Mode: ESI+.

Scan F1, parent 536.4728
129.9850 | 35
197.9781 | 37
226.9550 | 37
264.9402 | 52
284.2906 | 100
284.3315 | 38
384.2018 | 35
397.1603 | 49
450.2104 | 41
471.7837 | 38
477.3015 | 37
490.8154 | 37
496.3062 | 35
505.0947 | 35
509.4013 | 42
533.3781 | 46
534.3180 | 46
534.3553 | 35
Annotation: Best ion formula, uncertain: C33H62NO4+. This scan alone may not settle the call. Retention 10.3 min.

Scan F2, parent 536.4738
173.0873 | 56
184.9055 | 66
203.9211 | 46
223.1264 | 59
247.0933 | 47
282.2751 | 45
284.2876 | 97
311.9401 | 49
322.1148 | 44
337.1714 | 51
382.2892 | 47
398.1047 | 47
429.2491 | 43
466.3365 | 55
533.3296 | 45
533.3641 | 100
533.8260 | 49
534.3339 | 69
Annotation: Best ion formula, uncertain: C33H62NO4+. This scan alone may not settle the call. Retention 10.3 min.

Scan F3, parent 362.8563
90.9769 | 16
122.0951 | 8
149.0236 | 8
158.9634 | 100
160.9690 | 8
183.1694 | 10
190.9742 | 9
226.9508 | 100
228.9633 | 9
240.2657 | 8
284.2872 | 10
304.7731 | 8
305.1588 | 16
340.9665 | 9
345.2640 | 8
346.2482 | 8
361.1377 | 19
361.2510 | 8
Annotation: Likely inorganic or metal-containing ion. This scan alone may not settle the call. Confidence 0.69. Retention 11.4 min.

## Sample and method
Source: Cyanobacteria
Acquired on: maXis
Preparation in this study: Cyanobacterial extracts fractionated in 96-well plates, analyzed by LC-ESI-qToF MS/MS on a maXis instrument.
Method: LC-ESI-qToF MS/MS, maXis
Project: Cyanobacteria
Accession: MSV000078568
